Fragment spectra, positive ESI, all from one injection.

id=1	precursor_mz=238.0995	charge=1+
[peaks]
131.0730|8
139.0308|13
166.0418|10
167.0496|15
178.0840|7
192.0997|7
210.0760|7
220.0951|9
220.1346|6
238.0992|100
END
[M+H-H2O]+ of C13H18ClNO2; a weak lead is hydroxybupropion, CC(NC(C)(C)CO)C(=O)c1cccc(Cl)c1 or something close to it. tR 286 s.
Possible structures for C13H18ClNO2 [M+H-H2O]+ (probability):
Radafaxine, CC1NC(C)(C)COC1(O)c1cccc(Cl)c1 (0.25)
hydroxybupropion, CC(NC(C)(C)CO)C(=O)c1cccc(Cl)c1 (0.18)
2-(4-chlorophenyl)-3,5,5-trimethylmorpholin-2-ol, CC1NC(C)(C)COC1(O)c1ccc(Cl)cc1 (0.03)
not listed (0.54)
Peak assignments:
238.0992 C13H17ClNO+ (precursor)
167.0496 C9H10ClN+•
166.0418 C9H9ClN+ (loss of C4H8O)
139.0308 C8H8Cl+ (loss of C5H9NO)
131.0730 C9H9N+•

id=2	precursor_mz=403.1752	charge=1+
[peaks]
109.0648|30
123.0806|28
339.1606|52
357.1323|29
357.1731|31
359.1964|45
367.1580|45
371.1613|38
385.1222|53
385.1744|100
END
Neutral losses: C2H6O to 357.1323. Small ions: 123.0806 C8H11O+, 109.0648 C7H9O+. No confident formula. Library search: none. tR 291 s.

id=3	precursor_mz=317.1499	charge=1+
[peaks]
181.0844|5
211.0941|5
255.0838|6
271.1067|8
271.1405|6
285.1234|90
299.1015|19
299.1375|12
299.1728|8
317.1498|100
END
Ion formula probably C17H21N2O4+. This ion alone may not settle the call. tR 292 s.
Peak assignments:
317.1498 C17H21N2O4+ (precursor)
285.1234 C16H17N2O3+ (loss of CH4O)
271.1067 C15H15N2O3+ (loss of C2H6O)

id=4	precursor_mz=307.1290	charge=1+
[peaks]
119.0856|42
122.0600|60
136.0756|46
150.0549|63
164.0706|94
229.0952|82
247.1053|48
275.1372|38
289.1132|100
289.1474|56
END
Likely formula C15H18N2O5 ([M+H]+, ion C15H19N2O5+). A better scan would help confirm this. tR 293 s.
Peak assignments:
229.0952 C10H15NO5+•
164.0706 C9H10NO2+ (loss of C6H9NO3)
150.0549 C8H8NO2+ (loss of C7H11NO3)
136.0756 C8H10NO+ (loss of C7H9NO4)
122.0600 C7H8NO+ (loss of C8H11NO4)
119.0856 C9H11+ (loss of C6H8N2O5)

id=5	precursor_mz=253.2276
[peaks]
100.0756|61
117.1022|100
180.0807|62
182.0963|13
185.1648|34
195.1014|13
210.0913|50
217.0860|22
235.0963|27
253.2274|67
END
Neutral losses: C5H8 to 185.1648. Small ions: 117.1022 C5H13N2O+, 100.0756 C5H10NO+. No confident formula. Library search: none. tR 293 s.

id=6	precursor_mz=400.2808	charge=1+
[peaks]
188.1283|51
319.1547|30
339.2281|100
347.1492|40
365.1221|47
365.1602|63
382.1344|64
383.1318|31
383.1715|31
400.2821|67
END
No confident formula. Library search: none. tR 290 s.

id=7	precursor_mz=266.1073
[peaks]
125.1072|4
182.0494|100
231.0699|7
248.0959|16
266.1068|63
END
[M+H]+ of C11H15N5OS, probably CSc1nc(NCC=C(C)CO)c2[nH]cnc2n1. Likely class: Imidazopyrimidines. tR 289 s.
Possible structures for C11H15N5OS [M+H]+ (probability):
CSc1nc(NCC=C(C)CO)c2[nH]cnc2n1 (0.80)
not listed (0.20)
Peak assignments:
266.1068 C11H16N5OS+ (precursor)
248.0959 C11H14N5S+ (loss of H2O)
231.0699 C11H11N4S+ (loss of H2O + NH3)
182.0494 C6H8N5S+ (*Nc1nc(SC)nc2nc[nH]c12)
125.1072 C7H13N2+ (loss of C4H3N3OS)

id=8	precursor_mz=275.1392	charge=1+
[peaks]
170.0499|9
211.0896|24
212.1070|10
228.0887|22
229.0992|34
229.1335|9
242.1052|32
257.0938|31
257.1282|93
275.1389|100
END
Likely formula C15H18N2O3 ([M+H]+, ion C15H19N2O3+). tR 288 s.
Peak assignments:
275.1389 C15H19N2O3+ (precursor)
257.1282 C15H17N2O2+ (loss of H2O)
242.1052 C14H14N2O2+•
229.1335 C14H17N2O+ (loss of CH2O2)
228.0887 C13H12N2O2+•
212.1070 C14H14NO+ (loss of CH5NO2)

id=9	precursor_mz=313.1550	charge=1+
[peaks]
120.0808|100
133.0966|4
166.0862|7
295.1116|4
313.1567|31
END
Likely Phe-Phe, NC(Cc1ccccc1)C(=O)NC(Cc1ccccc1)C(=O)O or a close isomer (C18H20N2O3, [M+H]+). Likely class: Carboxylic acids and derivatives. tR 288 s.
Possible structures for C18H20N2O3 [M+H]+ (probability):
Phe-Phe, NC(Cc1ccccc1)C(=O)NC(Cc1ccccc1)C(=O)O (0.88)
not listed (0.12)
Peak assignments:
313.1567 C18H21N2O3+ (precursor)
166.0862 C9H12NO2+ (loss of C9H9NO)
120.0808 C8H10N+ (loss of C10H11NO3)

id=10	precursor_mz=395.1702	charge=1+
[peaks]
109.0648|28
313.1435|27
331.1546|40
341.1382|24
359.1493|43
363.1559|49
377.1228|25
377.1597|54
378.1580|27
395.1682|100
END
Likely formula C20H26O8 ([M+H]+, ion C20H27O8+). tR 293 s.
Peak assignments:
395.1682 C20H27O8+ (precursor)
377.1597 C20H25O7+ (loss of H2O)
359.1493 C20H23O6+ (loss of 2 H2O)
341.1382 C20H21O5+ (loss of 3 H2O)
331.1546 C19H23O5+ (loss of CH2O2 + H2O)
313.1435 C19H21O4+ (loss of CH6O4)
109.0648 C7H9O+

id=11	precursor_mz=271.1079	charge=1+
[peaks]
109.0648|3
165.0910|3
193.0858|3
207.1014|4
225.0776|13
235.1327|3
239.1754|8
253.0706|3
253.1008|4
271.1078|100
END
The ion is C15H15N2O3+. A better scan would help confirm this. tR 288 s.

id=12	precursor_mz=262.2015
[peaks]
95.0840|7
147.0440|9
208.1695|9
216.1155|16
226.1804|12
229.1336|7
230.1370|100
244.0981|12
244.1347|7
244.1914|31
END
The ion is C13H28NO4+. A better scan would help confirm this. tR 290 s.

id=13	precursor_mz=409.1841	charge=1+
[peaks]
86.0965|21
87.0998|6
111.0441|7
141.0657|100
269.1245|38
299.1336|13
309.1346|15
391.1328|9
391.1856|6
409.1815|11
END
Small ions: 141.0657 C6H9N2O2+, 111.0441 C6H7O2+, 86.0965 C5H12N+. Often a marker: 86.0965 (leucine or isoleucine immonium); isomers are possible. No confident formula. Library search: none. tR 295 s.

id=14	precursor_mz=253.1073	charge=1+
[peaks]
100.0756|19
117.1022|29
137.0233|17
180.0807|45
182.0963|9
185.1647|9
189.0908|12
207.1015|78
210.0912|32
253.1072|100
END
Likely formula C13H16O5 ([M+H]+, ion C13H17O5+). tR 291 s.

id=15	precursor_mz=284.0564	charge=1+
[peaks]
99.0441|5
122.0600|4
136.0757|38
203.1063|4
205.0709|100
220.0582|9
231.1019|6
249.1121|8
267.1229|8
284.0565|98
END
[M+H]+ of C10H12F3NO3S; best candidate, uncertain: Cc1c(OCC(F)(F)F)ccnc1CS(C)(=O)=O. Likely class: Pyridines and derivatives. tR 292 s.
Possible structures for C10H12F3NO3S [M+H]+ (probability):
Cc1c(OCC(F)(F)F)ccnc1CS(C)(=O)=O (0.53)
Cc1c(OCC(F)(F)F)ccnc1CS(=O)CO (0.08)
not listed (0.39)
Peak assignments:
284.0565 C10H13F3NO3S+ (precursor)
220.0582 C9H9F3NO2+ (loss of CH4OS)
205.0709 C9H10F3NO+•
136.0757 C8H10NO+ (loss of C2H3F3O2S)
122.0600 C7H8NO+ (loss of C3H5F3O2S)
99.0441 C5H7O2+ (loss of C5H6F3NOS)

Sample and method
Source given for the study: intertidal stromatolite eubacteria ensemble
Mass spectrometer: Q Exactive
Sample: material: pool water (dissolved organic matter); site: S8; extract: methanol (100%); setting: stromatolite barrage pool; method: C18 reverse phase, positive ESI, Q Exactive
Project: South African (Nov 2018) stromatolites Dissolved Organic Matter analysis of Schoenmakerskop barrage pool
